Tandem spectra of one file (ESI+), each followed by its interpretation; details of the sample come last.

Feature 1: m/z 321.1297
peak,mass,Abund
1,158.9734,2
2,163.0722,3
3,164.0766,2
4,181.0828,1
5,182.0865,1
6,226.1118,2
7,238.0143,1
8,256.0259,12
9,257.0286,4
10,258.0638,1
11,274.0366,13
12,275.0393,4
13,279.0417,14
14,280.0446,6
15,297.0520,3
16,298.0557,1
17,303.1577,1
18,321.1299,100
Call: Best ion formula, uncertain: C15H22NaO6+. Another ion of the same compound would help confirm this. It comes off at 200 s.

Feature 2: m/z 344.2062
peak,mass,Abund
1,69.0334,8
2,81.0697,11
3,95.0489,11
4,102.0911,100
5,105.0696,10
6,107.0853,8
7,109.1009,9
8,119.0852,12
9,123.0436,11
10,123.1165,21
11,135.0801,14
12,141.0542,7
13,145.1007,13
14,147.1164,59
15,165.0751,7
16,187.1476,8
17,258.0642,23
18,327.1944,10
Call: Best ion formula, uncertain: C17H30NO6+. Estimated probability 0.73. It comes off at 201 s.
Peak assignments: 187.1476 = C14H19+ | 165.0751 = C6H13O5+ | 147.1164 = C11H15+ | 145.1007 = C11H13+ | 141.0542 = C7H9O3+ | 135.0801 = C9H11O+ | 123.1165 = C9H15+ | 123.0436 = C7H7O2+ | 119.0852 = C9H11+ | 109.1009 = C8H13+ | 107.0853 = C8H11+ | 105.0696 = C8H9+ | 95.0489 = C6H7O+ | 81.0697 = C6H9+ | 69.0334 = C4H5O+

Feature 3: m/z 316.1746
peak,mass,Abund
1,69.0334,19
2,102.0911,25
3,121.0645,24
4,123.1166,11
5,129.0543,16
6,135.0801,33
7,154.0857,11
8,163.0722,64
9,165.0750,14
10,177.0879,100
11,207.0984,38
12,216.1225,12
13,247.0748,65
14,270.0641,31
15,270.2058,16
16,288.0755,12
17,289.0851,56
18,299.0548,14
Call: Best ion formula, uncertain: C15H26NO6+. This scan alone may not settle the call. Much of the strong signal is not assigned to this ion. It comes off at 202 s.

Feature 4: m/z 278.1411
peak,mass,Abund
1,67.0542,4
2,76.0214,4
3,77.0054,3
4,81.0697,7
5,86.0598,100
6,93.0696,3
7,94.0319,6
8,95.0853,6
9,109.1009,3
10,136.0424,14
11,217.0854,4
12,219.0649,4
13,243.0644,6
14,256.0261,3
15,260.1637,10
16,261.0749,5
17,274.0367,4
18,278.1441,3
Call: Ranked ion formulas (unconfirmed): C12H24NO4S+ (score 0.67, explains 66%). The first would be C12H23NO4S as [M+H]+. Under C12H24NO4S+: fragments: 136.0424 C4H10NO2S+, 95.0853 C7H11+, 94.0319 C2H8NOS+, 86.0598 C4H8NO+, 81.0697 C6H9+, 76.0214 C2H6NS+, 67.0542 C5H7+. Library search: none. It comes off at 202 s.

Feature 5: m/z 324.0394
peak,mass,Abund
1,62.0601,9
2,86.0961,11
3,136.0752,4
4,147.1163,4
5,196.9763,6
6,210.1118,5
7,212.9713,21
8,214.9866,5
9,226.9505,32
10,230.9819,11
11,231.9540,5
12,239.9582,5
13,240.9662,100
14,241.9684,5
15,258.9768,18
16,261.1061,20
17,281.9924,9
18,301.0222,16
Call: By mass alone: 86.0961 C5H12N+, 62.0601 C2H8NO+. Ranked ion formulas (unconfirmed): C12H16Cl2NO5+ (score 0.14, explains 75%). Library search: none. It comes off at 203 s.

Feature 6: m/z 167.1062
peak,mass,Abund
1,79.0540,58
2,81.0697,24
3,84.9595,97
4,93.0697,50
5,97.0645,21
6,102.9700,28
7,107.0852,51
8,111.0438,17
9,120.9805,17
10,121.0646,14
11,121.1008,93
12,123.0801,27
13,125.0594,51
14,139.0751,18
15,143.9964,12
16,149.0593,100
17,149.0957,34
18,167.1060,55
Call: C10H15O2+; most likely C10H14O2 as [M+H]+. No structure assigned. Estimated probability 0.75. It comes off at 204 s.
Peak assignments: 167.1060 = C10H15O2+ (precursor) | 149.0957 = C10H13O+ (H2O lost) | 139.0751 = C8H11O2+ (C2H4 lost) | 125.0594 = C7H9O2+ (C3H6 lost) | 123.0801 = C8H11O+ (C2H4O lost) | 121.0646 = C8H9O+ (C2H6O lost) | 111.0438 = C6H7O2+ (C4H8 lost) | 107.0852 = C8H11+ (C2H4O2 lost) | 97.0645 = C6H9O+ (C4H6O lost) | 93.0697 = C7H9+ (C3H6O2 lost) | 81.0697 = C6H9+ (C4H6O2 lost) | 79.0540 = C6H7+ (C4H8O2 lost)
Possible structures for C10H14O2 [M+H]+ (probability): Perillic acid, C=C(C)C1CC=C(C(=O)O)CC1 (20%) | myrtenic acid, CC1(C)C2CC=C(C(=O)O)C1C2 (6%) | something else (74%)

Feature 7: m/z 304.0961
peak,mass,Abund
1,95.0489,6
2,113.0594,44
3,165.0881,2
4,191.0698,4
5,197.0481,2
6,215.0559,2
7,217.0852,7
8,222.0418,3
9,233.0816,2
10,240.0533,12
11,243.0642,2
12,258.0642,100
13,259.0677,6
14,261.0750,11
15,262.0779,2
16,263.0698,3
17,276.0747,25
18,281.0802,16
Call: By mass alone: 113.0594 C6H9O2+, 95.0489 C6H7O+. Formula: undetermined. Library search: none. It comes off at 206 s.

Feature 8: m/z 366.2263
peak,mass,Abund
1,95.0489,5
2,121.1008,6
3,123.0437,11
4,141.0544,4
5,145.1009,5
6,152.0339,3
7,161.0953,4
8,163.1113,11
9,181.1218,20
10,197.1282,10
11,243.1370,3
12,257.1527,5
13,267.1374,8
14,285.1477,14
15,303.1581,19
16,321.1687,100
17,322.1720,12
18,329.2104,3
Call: C20H32NO5+; most likely C20H28O5 as [M+NH4]+. No structure assigned. Estimated probability 0.75. It comes off at 207 s.
Peak assignments: 321.1687 = C18H25O5+ (C2H7N lost) | 303.1581 = C18H23O4+ (C2H9NO lost) | 285.1477 = C18H21O3+ (C2H11NO2 lost) | 267.1374 = C18H19O2+ (C2H13NO3 lost) | 257.1527 = C17H21O2+ | 181.1218 = C11H17O2+ | 163.1113 = C11H15O+ | 161.0953 = C11H13O+ | 145.1009 = C11H13+ | 141.0544 = C7H9O3+ | 123.0437 = C7H7O2+ | 95.0489 = C6H7O+

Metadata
Species: Alternaria
Instrument: Q Exactive
Preparation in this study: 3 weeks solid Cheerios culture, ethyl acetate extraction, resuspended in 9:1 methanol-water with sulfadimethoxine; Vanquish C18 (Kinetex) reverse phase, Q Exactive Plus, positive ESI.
Material: fungal culture extract
Time: 3 weeks
Extract: ethyl acetate
Method: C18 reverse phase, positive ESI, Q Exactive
Project: Chemical and Genetic Fungal Diversity
